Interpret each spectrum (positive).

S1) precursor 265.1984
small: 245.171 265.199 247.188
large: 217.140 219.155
Precursor loses H2O to 247.188, C2H6O to 219.155. Observed at 1225 s.

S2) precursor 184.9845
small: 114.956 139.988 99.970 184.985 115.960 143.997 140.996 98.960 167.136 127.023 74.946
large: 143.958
Likely inorganic or metal-containing ion. Estimated probability 0.80. Observed at 1215 s.

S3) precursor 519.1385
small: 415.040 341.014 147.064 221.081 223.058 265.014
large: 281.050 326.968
Likely siloxane background ion. Estimated probability 0.95. Observed at 1213 s.

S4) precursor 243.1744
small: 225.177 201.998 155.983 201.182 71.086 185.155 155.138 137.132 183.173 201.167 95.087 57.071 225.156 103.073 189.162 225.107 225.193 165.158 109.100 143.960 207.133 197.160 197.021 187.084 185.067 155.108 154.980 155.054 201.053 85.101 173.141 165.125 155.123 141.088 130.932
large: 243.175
By mass alone: 95.087 C7H11+, 71.086 C5H11+, 57.071 C4H9+. Observed at 1209 s.

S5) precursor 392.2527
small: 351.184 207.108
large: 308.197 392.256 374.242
Precursor loses H2O to 374.242. Likely formula C21H33N3O4 ([M+H]+, ion C21H34N3O4+). A better scan would help confirm this. Estimated probability 0.91. Observed at 1221 s.
Candidates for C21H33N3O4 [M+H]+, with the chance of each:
  CC(C)(C)C(=O)Nc1cc(NC(=O)C(C)(C)C)c(O)c(NC(=O)C(C)(C)C)c1 (in silico) 4%
  CC(C)CC(=O)Nc1cc(NC(=O)CC(C)C)c(O)c(NC(=O)CC(C)C)c1 (in silico) 3%
  CCCCC(=O)Nc1cc(NC(=O)CCCC)c(O)c(NC(=O)CCCC)c1 (in silico) 3%
  not listed 90%

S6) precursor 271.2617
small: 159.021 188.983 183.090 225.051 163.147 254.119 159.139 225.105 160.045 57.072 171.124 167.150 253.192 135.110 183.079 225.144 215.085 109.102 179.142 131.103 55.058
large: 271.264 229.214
Precursor loses C3H6 to 229.214. Tentative composition C17H35O2+. A better scan would help confirm this. Estimated probability 0.84. Observed at 1221 s.
Candidates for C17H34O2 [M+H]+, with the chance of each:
  Isopropyl myristate, CCCCCCCCCCCCCC(=O)OC(C)C 33%
  Propyl tetradecanoate, CCCCCCCCCCCCCC(=O)OCCC 5%
  not listed 62%

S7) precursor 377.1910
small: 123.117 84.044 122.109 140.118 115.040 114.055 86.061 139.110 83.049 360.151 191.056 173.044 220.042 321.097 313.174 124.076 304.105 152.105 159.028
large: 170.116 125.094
By mass alone: 123.117 C9H15+, 114.055 C5H8NO2+, 86.061 C4H8NO+. Observed at 1212 s.

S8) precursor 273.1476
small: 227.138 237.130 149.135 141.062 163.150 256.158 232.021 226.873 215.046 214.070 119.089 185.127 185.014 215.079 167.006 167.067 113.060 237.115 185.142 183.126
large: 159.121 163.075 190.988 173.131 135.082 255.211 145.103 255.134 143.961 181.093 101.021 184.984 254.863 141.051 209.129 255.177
Not annotated. Observed at 1211 s.

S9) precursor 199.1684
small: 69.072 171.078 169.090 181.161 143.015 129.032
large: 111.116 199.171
Composition C12H23O2+; not identified further. A better scan would help confirm this. Estimated probability 0.98. Observed at 1212 s.

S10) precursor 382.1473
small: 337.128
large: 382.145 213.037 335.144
Fragments: 337.128 C15H22NaO7+, 213.037 C7H10NaO6+. Tentative composition C16H25NNaO8+. Estimated probability 0.64. Observed at 1211 s.

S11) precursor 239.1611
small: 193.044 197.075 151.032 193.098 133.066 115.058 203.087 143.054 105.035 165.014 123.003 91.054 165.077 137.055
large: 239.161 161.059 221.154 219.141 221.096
Composition C12H24NaO3+; not identified further. This ion alone may not settle the call. Observed at 1214 s.

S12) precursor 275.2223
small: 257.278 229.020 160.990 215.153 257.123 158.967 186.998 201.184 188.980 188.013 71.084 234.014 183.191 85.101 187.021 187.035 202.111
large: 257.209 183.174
Fragments: 257.209 C15H29O3+, 183.174 C12H23O+. Probably MG 12:0, C15H30O4, as [M+H]+. Estimated probability 0.89. Observed at 1224 s.

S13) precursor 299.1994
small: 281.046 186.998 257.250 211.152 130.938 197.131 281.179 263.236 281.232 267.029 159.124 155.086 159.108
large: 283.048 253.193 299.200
Precursor loses CH2O2 to 253.193. Composition C20H27O2+; not identified further. A better scan would help confirm this. Much of the strong signal is not assigned to this ion. Observed at 1218 s.

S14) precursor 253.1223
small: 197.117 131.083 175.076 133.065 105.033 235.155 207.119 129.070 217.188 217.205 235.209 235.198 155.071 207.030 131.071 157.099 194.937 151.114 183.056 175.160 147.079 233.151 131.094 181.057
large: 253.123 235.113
Precursor loses H2O to 235.113, C6H6 to 175.076. Likely formula C17H16O2 ([M+H]+, ion C17H17O2+). A better scan would help confirm this. Estimated probability 0.89. Observed at 1225 s.

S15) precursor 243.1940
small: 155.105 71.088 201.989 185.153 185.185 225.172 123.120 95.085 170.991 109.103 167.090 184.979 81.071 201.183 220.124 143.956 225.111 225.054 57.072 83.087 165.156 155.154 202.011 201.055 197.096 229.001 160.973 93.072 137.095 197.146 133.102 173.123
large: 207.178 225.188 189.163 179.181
Precursor loses C2H2O to 201.183, 3 H2O to 189.163. Tentative composition C14H27O3+. A better scan would help confirm this. Observed at 1217 s.

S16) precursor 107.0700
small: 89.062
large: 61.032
Likely formula C4H10O3 ([M+H]+, ion C4H11O3+). Much of the strong signal is not assigned to this ion. Observed at 1223 s.

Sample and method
MS platform: TripleTOF 5600
Preparation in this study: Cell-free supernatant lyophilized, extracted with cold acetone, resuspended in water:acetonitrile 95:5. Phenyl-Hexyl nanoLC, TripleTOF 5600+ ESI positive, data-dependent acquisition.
Run type: medium control
Treatment: 5.13 M NaCl
Material: culture medium
Method: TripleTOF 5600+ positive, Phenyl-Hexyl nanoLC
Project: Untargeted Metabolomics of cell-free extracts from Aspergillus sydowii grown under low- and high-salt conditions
Tags: untargeted metabolomics, exometabolome, aspergillus
MassIVE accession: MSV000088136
